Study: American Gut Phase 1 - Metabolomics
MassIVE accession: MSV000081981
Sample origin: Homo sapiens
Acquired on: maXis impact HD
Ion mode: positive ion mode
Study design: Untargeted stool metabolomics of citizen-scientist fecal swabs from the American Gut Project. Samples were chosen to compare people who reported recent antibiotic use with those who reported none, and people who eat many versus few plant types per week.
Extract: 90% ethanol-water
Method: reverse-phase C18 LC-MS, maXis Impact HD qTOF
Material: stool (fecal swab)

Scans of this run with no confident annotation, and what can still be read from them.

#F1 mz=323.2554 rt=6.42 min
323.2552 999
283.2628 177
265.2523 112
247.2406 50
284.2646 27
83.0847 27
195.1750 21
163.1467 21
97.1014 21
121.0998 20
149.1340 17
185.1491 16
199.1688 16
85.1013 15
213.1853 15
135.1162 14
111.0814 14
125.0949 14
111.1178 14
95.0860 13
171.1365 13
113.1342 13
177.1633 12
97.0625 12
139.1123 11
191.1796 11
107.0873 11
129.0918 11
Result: Tentative composition C18H36NaO3+. Confidence 0.85.
Peaks: 323.2552 = C18H36NaO3+ precursor | 283.2628 = C18H35O2+ | 265.2523 = C18H33O+ | 247.2406 = C18H31+ | 213.1853 = C13H25O2+ | 199.1688 = C12H23O2+ | 195.1750 = C13H23O+ | 177.1633 = C13H21+ | 139.1123 = C9H15O+ | 135.1162 = C10H15+ | 125.0949 = C8H13O+ | 97.1014 = C7H13+ | 97.0625 = C4H10NaO+ | 95.0860 = C7H11+ | 85.1013 = C6H13+ | 83.0847 = C6H11+

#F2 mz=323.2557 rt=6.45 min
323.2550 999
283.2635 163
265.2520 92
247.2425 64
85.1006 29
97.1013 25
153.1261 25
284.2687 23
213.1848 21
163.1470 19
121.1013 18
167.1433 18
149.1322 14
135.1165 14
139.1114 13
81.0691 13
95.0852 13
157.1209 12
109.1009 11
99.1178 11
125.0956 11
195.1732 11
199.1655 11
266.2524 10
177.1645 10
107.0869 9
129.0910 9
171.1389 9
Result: Tentative composition C18H36NaO3+. Confidence 0.85.
Peaks: 323.2550 = C18H36NaO3+ precursor | 283.2635 = C18H35O2+ | 265.2520 = C18H33O+ | 247.2425 = C18H31+ | 213.1848 = C13H25O2+ | 195.1732 = C13H23O+ | 167.1433 = C11H19O+ | 163.1470 = C12H19+ | 149.1322 = C11H17+ | 139.1114 = C9H15O+ | 135.1165 = C10H15+ | 129.0910 = C7H13O2+ | 125.0956 = C8H13O+ | 121.1013 = C9H13+ | 109.1009 = C8H13+ | 97.1013 = C7H13+ | 95.0852 = C7H11+ | 85.1006 = C6H13+ | 81.0691 = C6H9+

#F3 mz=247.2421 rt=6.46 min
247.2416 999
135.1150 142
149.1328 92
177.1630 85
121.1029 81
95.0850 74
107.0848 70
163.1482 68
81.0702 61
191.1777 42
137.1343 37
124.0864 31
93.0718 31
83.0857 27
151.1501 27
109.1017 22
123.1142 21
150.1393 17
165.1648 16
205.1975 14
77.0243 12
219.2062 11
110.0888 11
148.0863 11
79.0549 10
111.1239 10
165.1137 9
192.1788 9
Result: Composition C18H31+; not identified further. Confidence 1.00.
Peaks: 247.2416 = C18H31+ precursor | 177.1630 = C13H21+ | 163.1482 = C12H19+ | 149.1328 = C11H17+ | 109.1017 = C8H13+ | 107.0848 = C8H11+ | 95.0850 = C7H11+ | 83.0857 = C6H11+ | 81.0702 = C6H9+ | 79.0549 = C6H7+

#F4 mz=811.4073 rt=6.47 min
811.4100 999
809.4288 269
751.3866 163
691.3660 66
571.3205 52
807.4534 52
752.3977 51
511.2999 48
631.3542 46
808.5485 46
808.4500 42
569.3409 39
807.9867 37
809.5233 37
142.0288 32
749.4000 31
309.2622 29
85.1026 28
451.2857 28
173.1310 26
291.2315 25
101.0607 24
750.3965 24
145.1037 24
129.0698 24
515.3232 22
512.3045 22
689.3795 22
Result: Tentative composition C41H63O16+. A better scan would help confirm this.

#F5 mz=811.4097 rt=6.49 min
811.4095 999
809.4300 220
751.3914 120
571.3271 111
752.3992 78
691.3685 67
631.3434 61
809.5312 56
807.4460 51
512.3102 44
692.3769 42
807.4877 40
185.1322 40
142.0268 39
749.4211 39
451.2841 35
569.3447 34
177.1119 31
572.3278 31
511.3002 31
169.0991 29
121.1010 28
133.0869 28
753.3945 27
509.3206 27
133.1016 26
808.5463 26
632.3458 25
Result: Tentative composition C39H64NaO16+. A better scan would help confirm this.

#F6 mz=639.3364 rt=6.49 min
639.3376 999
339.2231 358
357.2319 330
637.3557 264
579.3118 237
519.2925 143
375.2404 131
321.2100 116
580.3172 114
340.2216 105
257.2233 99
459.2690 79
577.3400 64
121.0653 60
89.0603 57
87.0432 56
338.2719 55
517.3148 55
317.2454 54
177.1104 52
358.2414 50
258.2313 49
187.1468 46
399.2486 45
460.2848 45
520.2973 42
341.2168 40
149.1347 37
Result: Tentative composition C31H52NaO12+. A better scan would help confirm this.

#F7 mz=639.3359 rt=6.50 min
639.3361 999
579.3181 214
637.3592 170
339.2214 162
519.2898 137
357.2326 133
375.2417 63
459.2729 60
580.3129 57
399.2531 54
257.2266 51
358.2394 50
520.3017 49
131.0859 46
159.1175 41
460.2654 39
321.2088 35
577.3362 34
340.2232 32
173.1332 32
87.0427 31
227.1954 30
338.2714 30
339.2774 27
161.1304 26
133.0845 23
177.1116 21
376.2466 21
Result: Tentative composition C31H52NaO12+. A better scan would help confirm this.

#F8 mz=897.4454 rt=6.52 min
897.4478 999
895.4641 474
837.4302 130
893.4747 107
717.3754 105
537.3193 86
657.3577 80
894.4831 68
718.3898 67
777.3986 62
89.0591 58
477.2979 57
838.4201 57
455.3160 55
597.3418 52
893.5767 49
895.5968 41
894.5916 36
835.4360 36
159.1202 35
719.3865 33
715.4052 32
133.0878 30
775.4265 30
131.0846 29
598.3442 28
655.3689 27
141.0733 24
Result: Tentative composition C43H70NaO18+. A better scan would help confirm this.

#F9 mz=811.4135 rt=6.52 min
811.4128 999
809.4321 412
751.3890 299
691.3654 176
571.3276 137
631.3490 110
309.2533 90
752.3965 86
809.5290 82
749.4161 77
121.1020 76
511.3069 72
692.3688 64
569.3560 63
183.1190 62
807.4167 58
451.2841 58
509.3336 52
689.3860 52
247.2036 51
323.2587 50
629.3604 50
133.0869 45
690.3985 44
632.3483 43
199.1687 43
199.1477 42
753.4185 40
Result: Tentative composition C41H63O16+. A better scan would help confirm this. Confidence 0.82.
Peaks: 811.4128 = C41H63O16+ precursor | 752.3965 = C39H60O14+• | 751.3890 = C39H59O14+ | 691.3654 = C37H55O12+ | 690.3985 = C38H58O11+• | 689.3860 = C38H57O11+ | 631.3490 = C35H51O10+ | 571.3276 = C33H47O8+ | 511.3069 = C31H43O6+ | 509.3336 = C25H49O10+ | 451.2841 = C29H39O4+ | 323.2587 = C20H35O3+ | 199.1687 = C12H23O2+ | 199.1477 = C15H19+
Ranked candidates for C41H62O16 [M+H]+: CCOCC1C2(C)CCC3C(C)(C(OC(C)=O)C(OC(C)=O)C4(C)C3(O)CC(C)C3OC34C(=O)OC)C2C(OC(C)=O)C(OC(C)=O)C1(COC)C(C)OC(C)=O: 0.05 | CCOCC1(C(C)OC(C)=O)C(OC(C)=O)C(OC(C)=O)C2C(C)(CCC3C2(C)C(OC(C)=O)C(OC(C)=O)C2(C)C3(O)CC(C)C3OC32C(=O)OC)C1COC: 0.05 | not listed: 0.90

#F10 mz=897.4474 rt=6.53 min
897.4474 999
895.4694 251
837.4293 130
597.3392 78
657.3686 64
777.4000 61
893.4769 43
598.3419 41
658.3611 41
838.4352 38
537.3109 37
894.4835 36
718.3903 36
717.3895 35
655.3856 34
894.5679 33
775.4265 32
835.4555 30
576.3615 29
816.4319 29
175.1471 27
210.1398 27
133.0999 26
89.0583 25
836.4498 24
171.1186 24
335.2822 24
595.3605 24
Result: Tentative composition C43H70NaO18+. A better scan would help confirm this.

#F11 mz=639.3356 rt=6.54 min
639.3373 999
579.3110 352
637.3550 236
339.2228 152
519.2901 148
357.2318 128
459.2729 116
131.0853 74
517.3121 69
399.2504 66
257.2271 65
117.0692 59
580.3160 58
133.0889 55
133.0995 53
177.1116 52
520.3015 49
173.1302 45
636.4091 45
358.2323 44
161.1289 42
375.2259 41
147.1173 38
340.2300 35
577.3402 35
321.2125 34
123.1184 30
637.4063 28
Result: Tentative composition C31H52NaO12+. A better scan would help confirm this. Confidence 0.81.
Peaks: 639.3373 = C31H52NaO12+ precursor | 579.3110 = C29H48NaO10+ | 519.2901 = C27H44NaO8+ | 459.2729 = C25H40NaO6+ | 399.2504 = C23H36NaO4+ | 257.2271 = C19H29+ | 177.1116 = C8H17O4+ | 147.1173 = C11H15+ | 131.0853 = C10H11+ | 117.0692 = C9H9+

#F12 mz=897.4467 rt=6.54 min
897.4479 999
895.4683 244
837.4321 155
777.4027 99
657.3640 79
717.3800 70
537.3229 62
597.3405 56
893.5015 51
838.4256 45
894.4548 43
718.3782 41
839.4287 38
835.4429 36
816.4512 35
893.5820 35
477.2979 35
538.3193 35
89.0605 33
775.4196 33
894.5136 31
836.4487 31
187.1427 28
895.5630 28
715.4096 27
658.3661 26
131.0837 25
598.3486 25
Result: Tentative composition C43H70NaO18+. A better scan would help confirm this.

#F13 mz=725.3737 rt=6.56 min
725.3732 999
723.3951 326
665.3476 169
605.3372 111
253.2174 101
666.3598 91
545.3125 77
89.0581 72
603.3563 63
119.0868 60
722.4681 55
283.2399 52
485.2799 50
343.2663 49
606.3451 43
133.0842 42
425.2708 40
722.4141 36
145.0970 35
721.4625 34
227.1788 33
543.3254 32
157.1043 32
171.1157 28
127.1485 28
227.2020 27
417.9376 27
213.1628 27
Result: Tentative composition C35H58NaO14+. A better scan would help confirm this.

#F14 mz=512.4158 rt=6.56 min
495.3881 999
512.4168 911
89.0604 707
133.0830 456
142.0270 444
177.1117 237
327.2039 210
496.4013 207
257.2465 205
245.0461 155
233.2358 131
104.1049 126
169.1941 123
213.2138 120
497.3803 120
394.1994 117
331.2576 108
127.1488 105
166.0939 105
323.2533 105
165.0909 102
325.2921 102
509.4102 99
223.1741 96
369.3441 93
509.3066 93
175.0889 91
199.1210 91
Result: Tentative composition C26H58NO8+.

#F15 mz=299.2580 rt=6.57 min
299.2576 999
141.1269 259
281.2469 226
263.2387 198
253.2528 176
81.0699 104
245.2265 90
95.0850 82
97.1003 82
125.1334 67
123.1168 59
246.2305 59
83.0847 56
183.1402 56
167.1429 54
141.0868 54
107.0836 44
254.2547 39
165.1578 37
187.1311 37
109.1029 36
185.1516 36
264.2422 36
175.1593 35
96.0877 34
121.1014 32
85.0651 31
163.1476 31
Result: Likely formula C18H34O3 ([M+H]+, ion C18H35O3+). Confidence 0.85.
Peaks: 299.2576 = C18H35O3+ precursor | 281.2469 = C18H33O2+ | 253.2528 = C17H33O+ | 245.2265 = C18H29+ | 167.1429 = C11H19O+ | 163.1476 = C12H19+ | 141.1269 = C9H17O+ | 123.1168 = C9H15+ | 121.1014 = C9H13+ | 97.1003 = C7H13+ | 95.0850 = C7H11+ | 85.0651 = C5H9O+ | 83.0847 = C6H11+ | 81.0699 = C6H9+
Ranked candidates for C18H34O3 [M+H]+: 10-Oxooctadecanoic acid, CCCCCCCCC(=O)CCCCCCCCC(=O)O: 0.26 | FA 18:1+1O, CCCCCCCCC1OC1CCCCCCCC(=O)O: 0.05 | not listed: 0.69

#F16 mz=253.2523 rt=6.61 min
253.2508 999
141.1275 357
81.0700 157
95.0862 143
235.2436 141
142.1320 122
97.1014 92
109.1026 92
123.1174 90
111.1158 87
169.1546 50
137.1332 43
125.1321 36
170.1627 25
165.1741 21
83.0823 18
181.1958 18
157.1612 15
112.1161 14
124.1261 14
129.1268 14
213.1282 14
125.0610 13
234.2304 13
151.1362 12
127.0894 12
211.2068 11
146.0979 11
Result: Tentative composition C17H33O+. A better scan would help confirm this. Confidence 0.86.
Peaks: 253.2508 = C17H33O+ precursor | 141.1275 = C9H17O+ | 137.1332 = C10H17+ | 125.1321 = C9H17+ | 123.1174 = C9H15+ | 111.1158 = C8H15+ | 97.1014 = C7H13+ | 95.0862 = C7H11+ | 81.0700 = C6H9+

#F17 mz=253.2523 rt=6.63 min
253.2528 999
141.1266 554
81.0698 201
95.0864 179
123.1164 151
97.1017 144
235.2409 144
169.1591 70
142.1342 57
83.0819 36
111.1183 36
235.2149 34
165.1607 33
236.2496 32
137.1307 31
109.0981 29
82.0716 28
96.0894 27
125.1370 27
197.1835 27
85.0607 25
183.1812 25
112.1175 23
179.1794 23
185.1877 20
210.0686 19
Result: Likely formula C17H32O ([M+H]+, ion C17H33O+). Confidence 0.89.
Peaks: 253.2528 = C17H33O+ precursor | 235.2409 = C17H31+ | 179.1794 = C13H23+ | 169.1591 = C11H21O+ | 141.1266 = C9H17O+ | 123.1164 = C9H15+ | 97.1017 = C7H13+ | 81.0698 = C6H9+

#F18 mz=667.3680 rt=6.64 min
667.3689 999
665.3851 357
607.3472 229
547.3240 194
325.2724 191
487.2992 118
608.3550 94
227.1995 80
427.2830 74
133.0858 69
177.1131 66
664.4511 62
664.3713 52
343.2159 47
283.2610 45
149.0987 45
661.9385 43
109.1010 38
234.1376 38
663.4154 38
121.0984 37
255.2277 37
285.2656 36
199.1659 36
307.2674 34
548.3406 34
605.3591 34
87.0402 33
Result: Losses from the precursor: C2H4O2 to 607.3472. Fragments with one fitting formula: 133.0858 C6H13O3+, 109.1010 C8H13+. Often a marker: 133.0858 (polyethylene glycol unit); isomers are possible. Formula: undetermined. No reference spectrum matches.

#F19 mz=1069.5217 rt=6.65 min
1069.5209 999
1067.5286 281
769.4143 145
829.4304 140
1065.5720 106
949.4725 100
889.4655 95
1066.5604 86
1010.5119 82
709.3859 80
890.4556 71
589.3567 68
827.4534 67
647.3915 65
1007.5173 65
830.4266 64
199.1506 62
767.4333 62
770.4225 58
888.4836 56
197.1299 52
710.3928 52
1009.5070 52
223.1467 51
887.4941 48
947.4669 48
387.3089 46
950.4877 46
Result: Tentative composition C51H82NaO22+. A better scan would help confirm this. Confidence 0.87.
Peaks: 1069.5209 = C51H82NaO22+ precursor | 1007.5173 = C50H80NaO19+ | 947.4669 = C49H71O18+ | 827.4534 = C44H68NaO13+ | 767.4333 = C42H64NaO11+ | 709.3859 = C30H61O18+ | 647.3915 = C38H56NaO7+ | 387.3089 = C22H43O5+ | 223.1467 = C17H19+
